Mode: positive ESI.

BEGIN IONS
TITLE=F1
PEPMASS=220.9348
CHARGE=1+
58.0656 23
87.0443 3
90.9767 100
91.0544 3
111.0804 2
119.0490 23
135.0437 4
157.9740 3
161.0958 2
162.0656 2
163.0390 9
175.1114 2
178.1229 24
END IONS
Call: Reads as inorganic or metal-containing ion. A better scan would help confirm this. Confidence 0.77. Retention 3.4 min.

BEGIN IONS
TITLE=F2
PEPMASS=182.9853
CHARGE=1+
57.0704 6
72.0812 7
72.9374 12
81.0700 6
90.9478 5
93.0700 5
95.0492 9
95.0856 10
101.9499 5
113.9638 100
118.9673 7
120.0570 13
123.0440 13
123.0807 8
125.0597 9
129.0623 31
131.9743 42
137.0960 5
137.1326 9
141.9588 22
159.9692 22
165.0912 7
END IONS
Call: Likely iron adduct ion: FeC5H7N2O2+. A better scan would help confirm this. Confidence 0.92. Retention 3.4 min.

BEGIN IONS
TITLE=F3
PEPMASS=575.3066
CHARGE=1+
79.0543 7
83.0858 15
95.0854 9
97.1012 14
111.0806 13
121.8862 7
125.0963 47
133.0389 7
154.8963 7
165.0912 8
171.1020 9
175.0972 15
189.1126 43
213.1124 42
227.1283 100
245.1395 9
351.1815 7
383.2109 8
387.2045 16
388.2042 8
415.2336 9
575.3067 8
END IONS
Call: Best ion formula, uncertain: C28H47O12+. Retention 3.4 min.
Annotated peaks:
- 575.3067 C28H47O12+ (precursor)
- 415.2336 C21H35O8+ loss of C7H12O4
- 351.1815 C19H27O6+
- 245.1395 C12H21O5+
- 227.1283 C12H19O4+
- 213.1124 C11H17O4+
- 189.1126 C9H17O4+
- 175.0972 C8H15O4+
- 171.1020 C9H15O3+
- 165.0912 C10H13O2+
- 125.0963 C8H13O+
- 111.0806 C7H11O+
- 97.1012 C7H13+
- 95.0854 C7H11+
- 83.0858 C6H11+
- 79.0543 C6H7+

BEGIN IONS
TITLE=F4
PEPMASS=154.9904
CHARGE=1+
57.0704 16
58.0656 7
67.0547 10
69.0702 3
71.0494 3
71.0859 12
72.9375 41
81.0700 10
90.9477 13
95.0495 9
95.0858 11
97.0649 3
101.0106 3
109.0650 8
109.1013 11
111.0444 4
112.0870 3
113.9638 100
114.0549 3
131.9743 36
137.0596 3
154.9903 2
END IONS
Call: Likely iron adduct ion: FeC4H7N2O+. Confidence 0.96. Retention 3.4 min.

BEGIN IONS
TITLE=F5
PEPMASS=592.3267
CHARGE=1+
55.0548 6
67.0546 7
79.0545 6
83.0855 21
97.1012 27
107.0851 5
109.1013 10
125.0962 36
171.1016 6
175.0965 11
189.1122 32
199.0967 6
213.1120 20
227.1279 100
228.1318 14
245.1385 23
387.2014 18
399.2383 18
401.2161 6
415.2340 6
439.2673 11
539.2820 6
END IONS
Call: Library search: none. No formula scored well. Small ions: 109.1013 C8H13+, 107.0851 C8H11+, 97.1012 C7H13+, 83.0855 C6H11+, 79.0545 C6H7+, 67.0546 C5H7+, 55.0548 C4H7+. Retention 3.4 min.

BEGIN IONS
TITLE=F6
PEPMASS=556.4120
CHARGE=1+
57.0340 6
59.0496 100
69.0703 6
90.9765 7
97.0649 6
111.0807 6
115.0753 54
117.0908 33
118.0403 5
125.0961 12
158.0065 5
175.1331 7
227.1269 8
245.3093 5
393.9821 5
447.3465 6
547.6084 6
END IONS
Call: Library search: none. Candidate ion formulas, none certain: C33H54N3O4+ 0.13. Small ions: 69.0703 C5H9+, 59.0496 C3H7O+, 57.0340 C3H5O+. Retention 3.4 min.

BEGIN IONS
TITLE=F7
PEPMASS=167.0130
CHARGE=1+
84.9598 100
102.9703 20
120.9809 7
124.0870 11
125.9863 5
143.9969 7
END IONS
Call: Reads as inorganic or metal-containing ion. Confidence 0.80. Retention 3.4 min.

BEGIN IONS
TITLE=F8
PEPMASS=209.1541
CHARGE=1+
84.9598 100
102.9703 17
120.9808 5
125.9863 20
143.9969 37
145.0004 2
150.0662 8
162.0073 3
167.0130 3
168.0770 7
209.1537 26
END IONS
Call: Best ion formula, uncertain: C13H21O2+. This spectrum alone may not be enough to confirm it. Some main peaks are unassigned, so the spectrum may be mixed. Retention 3.4 min.

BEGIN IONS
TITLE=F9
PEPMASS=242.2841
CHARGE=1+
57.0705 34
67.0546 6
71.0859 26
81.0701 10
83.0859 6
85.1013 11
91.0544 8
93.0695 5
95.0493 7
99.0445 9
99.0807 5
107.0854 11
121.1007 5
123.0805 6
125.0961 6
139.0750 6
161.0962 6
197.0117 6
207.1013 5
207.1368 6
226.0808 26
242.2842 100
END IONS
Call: The ion is C16H36N+. Retention 3.4 min.

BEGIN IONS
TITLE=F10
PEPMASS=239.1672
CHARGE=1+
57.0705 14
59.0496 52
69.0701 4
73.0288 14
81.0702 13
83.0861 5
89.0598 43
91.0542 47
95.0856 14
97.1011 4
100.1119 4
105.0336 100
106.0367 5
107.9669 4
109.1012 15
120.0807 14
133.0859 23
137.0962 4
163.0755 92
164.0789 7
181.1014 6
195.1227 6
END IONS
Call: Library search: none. No formula scored well. Retention 3.5 min.

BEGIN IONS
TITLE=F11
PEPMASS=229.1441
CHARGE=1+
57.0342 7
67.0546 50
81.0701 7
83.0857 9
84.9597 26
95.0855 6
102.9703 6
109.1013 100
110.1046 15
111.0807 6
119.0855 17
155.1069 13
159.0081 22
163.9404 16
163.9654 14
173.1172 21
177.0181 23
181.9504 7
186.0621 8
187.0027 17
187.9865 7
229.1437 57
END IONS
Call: Likely formula C12H20O4 ([M+H]+, ion C12H21O4+). Confidence 0.87. Retention 3.5 min.
Annotated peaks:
- 229.1437 C12H21O4+ (precursor)
- 173.1172 C9H17O3+ loss of C3H4O
- 155.1069 C9H15O2+ loss of C3H6O2
- 119.0855 C9H11+ loss of C3H10O4
- 111.0807 C7H11O+ loss of C5H10O3
- 109.1013 C8H13+ loss of C4H8O4
- 95.0855 C7H11+ loss of C5H10O4
- 83.0857 C6H11+ loss of C6H10O4
- 81.0701 C6H9+ loss of C6H12O4
- 67.0546 C5H7+ loss of C7H14O4
- 57.0342 C3H5O+ loss of C9H16O3

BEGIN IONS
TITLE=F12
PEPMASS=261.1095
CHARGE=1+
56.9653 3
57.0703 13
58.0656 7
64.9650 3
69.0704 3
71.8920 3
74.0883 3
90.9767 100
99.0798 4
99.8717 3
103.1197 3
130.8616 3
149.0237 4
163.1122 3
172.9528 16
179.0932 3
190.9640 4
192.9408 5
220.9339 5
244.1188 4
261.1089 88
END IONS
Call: Reads as inorganic or metal-containing ion. Confidence 0.80. Retention 3.5 min.

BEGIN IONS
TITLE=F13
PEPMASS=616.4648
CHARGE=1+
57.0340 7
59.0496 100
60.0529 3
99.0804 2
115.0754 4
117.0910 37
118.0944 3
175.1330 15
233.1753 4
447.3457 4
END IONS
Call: [M+NH4]+ of C30H62O11, probably PPG (10), CC(O)COC(C)COC(C)COC(C)COC(C)COC(C)COC(C)COC(C)COC(C)COC(C)CO. Class: Organooxygen compounds. Confidence 0.81. Retention 3.5 min.
Annotated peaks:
- 233.1753 C12H25O4+
- 175.1330 C9H19O3+
- 117.0910 C6H13O2+
- 115.0754 C6H11O2+
- 59.0496 C3H7O+
- 57.0340 C3H5O+
Possible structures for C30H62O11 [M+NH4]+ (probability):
- PPG (10), CC(O)COC(C)COC(C)COC(C)COC(C)COC(C)COC(C)COC(C)COC(C)COC(C)CO, p=0.81
- CC(O)COC(C)COC(C)COC(C)COC(C)COCC(C)OCC(C)OCC(C)OCC(C)OCC(C)O, p=0.06
- none of these, p=0.13

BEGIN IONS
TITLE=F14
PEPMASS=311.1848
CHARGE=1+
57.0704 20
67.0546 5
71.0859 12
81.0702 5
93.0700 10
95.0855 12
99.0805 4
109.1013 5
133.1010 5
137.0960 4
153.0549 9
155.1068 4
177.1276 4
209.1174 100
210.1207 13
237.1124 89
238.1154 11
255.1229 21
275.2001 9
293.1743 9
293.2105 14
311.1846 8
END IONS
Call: Likely formula C17H26O5 ([M+H]+, ion C17H27O5+). Confidence 0.84. Retention 3.5 min.
Annotated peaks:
- 311.1846 C17H27O5+ (precursor)
- 293.1743 C17H25O4+ loss of H2O
- 255.1229 C13H19O5+ loss of C4H8
- 237.1124 C13H17O4+ loss of C4H10O
- 209.1174 C12H17O3+ loss of C5H10O2
- 177.1276 C12H17O+ loss of C5H10O4
- 155.1068 C9H15O2+ loss of C8H12O3
- 153.0549 C8H9O3+ loss of C9H18O2
- 137.0960 C9H13O+ loss of C8H14O4
- 133.1010 C10H13+ loss of C7H14O5
- 109.1013 C8H13+
- 99.0805 C6H11O+
- 95.0855 C7H11+
- 93.0700 C7H9+
- 81.0702 C6H9+
- 71.0859 C5H11+
- 67.0546 C5H7+
- 57.0704 C4H9+

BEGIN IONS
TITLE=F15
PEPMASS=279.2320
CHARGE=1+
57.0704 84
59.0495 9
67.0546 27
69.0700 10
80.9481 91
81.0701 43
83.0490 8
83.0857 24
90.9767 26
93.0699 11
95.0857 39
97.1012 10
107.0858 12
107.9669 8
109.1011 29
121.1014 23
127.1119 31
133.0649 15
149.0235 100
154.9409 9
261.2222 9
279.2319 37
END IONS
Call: The ion is C18H31O2+. Confidence 0.99. Retention 3.5 min.
Annotated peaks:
- 279.2319 C18H31O2+ (precursor)
- 261.2222 C18H29O+ loss of H2O
- 133.0649 C9H9O+ loss of C9H22O
- 127.1119 C8H15O+ loss of C10H16O
- 121.1014 C9H13+ loss of C9H18O2
- 109.1011 C8H13+ loss of C10H18O2
- 107.0858 C8H11+ loss of C10H20O2
- 97.1012 C7H13+ loss of C11H18O2
- 95.0857 C7H11+ loss of C11H20O2
- 93.0699 C7H9+ loss of C11H22O2
- 83.0857 C6H11+ loss of C12H20O2
- 83.0490 C5H7O+ loss of C13H24O
- 81.0701 C6H9+ loss of C12H22O2
- 69.0700 C5H9+
- 67.0546 C5H7+
- 59.0495 C3H7O+
- 57.0704 C4H9+

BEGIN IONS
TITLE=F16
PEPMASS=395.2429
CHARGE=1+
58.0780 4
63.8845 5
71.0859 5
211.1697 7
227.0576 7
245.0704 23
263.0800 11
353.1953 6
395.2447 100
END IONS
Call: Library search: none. No formula scored well. Mass differences fit C3H6 to 353.1953. Small ions: 71.0859 C5H11+. Retention 3.5 min.

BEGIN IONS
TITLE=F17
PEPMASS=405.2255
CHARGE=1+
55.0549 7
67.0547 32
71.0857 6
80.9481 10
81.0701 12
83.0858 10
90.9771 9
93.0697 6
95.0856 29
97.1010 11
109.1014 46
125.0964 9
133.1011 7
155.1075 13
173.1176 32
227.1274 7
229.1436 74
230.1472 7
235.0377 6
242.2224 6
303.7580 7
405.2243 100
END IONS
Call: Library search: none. Candidate ion formulas, none certain: C23H33O6+ 0.10. Small ions: 155.1075 C9H15O2+, 133.1011 C10H13+, 109.1014 C8H13+, 97.1010 C7H13+, 95.0856 C7H11+, 93.0697 C7H9+, 83.0858 C6H11+, 81.0701 C6H9+, 71.0857 C5H11+, 67.0547 C5H7+, 55.0549 C4H7+. Retention 3.5 min.

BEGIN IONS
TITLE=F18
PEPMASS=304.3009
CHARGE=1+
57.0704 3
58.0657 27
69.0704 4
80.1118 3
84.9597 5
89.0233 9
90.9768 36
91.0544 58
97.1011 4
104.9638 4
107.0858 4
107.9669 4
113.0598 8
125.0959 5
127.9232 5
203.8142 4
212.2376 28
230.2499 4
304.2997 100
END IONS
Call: Tentatively Benzododecinium, CCCCCCCCCCCC[N+](C)(C)Cc1ccccc1 or a related isomer (C21H38N, [M]+). Class: Benzene and substituted derivatives. Confidence 0.63. Retention 3.5 min.
Annotated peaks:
- 304.2997 C21H38N+ (precursor)
- 212.2376 C14H30N+ loss of C7H8
- 107.0858 C8H11+ loss of C13H27N
- 97.1011 C7H13+
- 91.0544 C7H7+
- 69.0704 C5H9+
- 58.0657 C3H8N+
- 57.0704 C4H9+
Possible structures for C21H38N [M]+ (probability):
- Benzododecinium, CCCCCCCCCCCC[N+](C)(C)Cc1ccccc1, p=0.63
- none of these, p=0.37

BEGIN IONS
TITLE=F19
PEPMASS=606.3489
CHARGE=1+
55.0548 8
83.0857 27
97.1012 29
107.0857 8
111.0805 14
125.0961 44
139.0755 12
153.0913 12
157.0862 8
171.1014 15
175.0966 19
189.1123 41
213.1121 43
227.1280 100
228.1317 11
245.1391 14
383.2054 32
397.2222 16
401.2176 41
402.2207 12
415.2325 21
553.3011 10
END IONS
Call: Best ion formula, uncertain: C29H52NO12+. Retention 3.5 min.
Annotated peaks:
- 553.3011 C29H45O10+ loss of 2 H2O + NH3
- 415.2325 C21H35O8+ loss of C8H17NO4
- 401.2176 C20H33O8+
- 397.2222 C21H33O7+
- 383.2054 C20H31O7+
- 245.1391 C12H21O5+
- 227.1280 C12H19O4+
- 213.1121 C11H17O4+
- 189.1123 C9H17O4+
- 175.0966 C8H15O4+
- 171.1014 C9H15O3+
- 157.0862 C8H13O3+
- 153.0913 C9H13O2+
- 139.0755 C8H11O2+
- 125.0961 C8H13O+
- 111.0805 C7H11O+
- 107.0857 C8H11+
- 97.1012 C7H13+
- 83.0857 C6H11+
- 55.0548 C4H7+

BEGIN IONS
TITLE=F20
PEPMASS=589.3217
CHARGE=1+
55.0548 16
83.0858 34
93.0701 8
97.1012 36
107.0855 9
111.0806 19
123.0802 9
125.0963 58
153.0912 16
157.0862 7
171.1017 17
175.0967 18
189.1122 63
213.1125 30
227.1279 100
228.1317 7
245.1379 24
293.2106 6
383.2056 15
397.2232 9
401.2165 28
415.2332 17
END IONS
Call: Best ion formula, uncertain: C29H49O12+. Retention 3.6 min.
Annotated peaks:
- 415.2332 C21H35O8+ loss of C8H14O4
- 401.2165 C20H33O8+ loss of C9H16O4
- 397.2232 C21H33O7+ loss of C8H16O5
- 383.2056 C20H31O7+
- 293.2106 C18H29O3+
- 245.1379 C12H21O5+
- 227.1279 C12H19O4+
- 213.1125 C11H17O4+
- 189.1122 C9H17O4+
- 175.0967 C8H15O4+
- 171.1017 C9H15O3+
- 157.0862 C8H13O3+
- 153.0912 C9H13O2+
- 125.0963 C8H13O+
- 123.0802 C8H11O+
- 111.0806 C7H11O+
- 107.0855 C8H11+
- 97.1012 C7H13+
- 93.0701 C7H9+
- 83.0858 C6H11+
- 55.0548 C4H7+

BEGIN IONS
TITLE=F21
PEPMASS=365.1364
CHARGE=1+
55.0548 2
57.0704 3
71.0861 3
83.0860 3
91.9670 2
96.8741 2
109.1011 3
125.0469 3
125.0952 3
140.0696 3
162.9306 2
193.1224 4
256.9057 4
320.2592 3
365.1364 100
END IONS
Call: Best ion formula, uncertain: C20H22NaO5+. Confidence 0.68. Retention 3.6 min.
Annotated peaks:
- 365.1364 C20H22NaO5+ (precursor)
- 193.1224 C12H17O2+ loss of C8H5NaO3
- 125.0952 C8H13O+
- 109.1011 C8H13+
- 83.0860 C6H11+
- 71.0861 C5H11+
- 57.0704 C4H9+
- 55.0548 C4H7+

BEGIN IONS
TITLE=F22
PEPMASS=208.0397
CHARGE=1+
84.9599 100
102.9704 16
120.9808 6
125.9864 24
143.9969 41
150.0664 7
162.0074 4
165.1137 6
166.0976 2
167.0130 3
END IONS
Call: Likely calcium adduct ion: CaC7H10N3O2+. Confidence 0.80. Retention 3.6 min.

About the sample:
MS platform: Q Exactive
Run type: blank
Method: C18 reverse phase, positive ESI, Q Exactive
